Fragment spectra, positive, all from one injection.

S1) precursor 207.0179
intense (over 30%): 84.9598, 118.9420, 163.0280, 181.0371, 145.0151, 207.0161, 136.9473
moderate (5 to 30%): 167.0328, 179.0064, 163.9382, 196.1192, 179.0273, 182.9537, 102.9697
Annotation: Neutral losses: CO2 to 163.0280. Formula: undetermined. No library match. Eluted at 48 s.

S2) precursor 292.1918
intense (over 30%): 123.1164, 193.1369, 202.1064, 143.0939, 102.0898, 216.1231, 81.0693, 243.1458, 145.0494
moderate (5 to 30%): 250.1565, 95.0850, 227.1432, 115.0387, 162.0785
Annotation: Formula: undetermined. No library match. Eluted at 205 s.

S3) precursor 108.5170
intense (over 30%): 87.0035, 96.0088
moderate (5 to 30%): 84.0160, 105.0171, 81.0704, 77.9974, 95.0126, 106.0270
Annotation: Formula: undetermined. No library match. Eluted at 425 s.

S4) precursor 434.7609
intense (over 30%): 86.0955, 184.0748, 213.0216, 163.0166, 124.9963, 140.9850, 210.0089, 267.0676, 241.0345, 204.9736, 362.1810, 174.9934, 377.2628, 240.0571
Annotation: Formula: undetermined. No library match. Eluted at 622 s.

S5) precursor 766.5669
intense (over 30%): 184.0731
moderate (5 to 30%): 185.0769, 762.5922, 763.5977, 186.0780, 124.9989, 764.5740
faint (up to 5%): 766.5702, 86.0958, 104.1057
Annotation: Tentatively the lipid PC O-36:6 (C44H78NO7P, [M+H]+). The selected precursor is its M+2 isotope peak. Estimated probability 0.58. Eluted at 633 s.

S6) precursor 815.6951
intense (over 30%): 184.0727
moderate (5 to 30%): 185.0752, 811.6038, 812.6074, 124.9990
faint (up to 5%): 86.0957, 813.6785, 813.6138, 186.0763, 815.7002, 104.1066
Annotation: Likely the lipid SM 42:2;O2 (C47H93N2O6P, [M+H]+). The selected precursor is its M+2 isotope peak. Estimated probability 0.75. Eluted at 660 s.

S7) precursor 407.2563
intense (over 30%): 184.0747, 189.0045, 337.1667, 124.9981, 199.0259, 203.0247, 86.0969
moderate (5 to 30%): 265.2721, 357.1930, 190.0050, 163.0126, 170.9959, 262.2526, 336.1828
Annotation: Formula: undetermined. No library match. Eluted at 662 s.

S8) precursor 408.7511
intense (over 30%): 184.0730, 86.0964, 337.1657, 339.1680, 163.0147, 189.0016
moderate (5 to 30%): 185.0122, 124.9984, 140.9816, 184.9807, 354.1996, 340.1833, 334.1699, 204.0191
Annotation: Formula: undetermined. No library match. Eluted at 703 s.

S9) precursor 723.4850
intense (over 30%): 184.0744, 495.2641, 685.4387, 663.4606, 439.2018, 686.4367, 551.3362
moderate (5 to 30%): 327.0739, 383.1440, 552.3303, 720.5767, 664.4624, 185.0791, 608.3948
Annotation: Neutral losses: C2H4O2 to 663.4606. Formula: undetermined. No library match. Eluted at 728 s.

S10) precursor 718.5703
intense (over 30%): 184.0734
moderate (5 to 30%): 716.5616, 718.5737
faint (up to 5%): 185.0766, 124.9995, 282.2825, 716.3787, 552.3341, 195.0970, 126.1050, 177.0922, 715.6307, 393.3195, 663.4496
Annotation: Ion C40H81NO7P+, likely [M+H]+ of C40H80NO7P; structure open. Class: Glycerophospholipids. This scan alone may not settle the call. Estimated probability 0.92. Eluted at 771 s.

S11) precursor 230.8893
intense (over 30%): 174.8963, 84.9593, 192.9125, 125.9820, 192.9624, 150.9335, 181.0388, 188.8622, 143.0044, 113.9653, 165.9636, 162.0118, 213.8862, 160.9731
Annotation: Reads as inorganic or metal-containing ion. Estimated probability 0.65. Eluted at 893 s.

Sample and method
Mass spectrometer: maXis 4G
Run details: run type: blank
Project: Nobel twin study blood plasma
Repository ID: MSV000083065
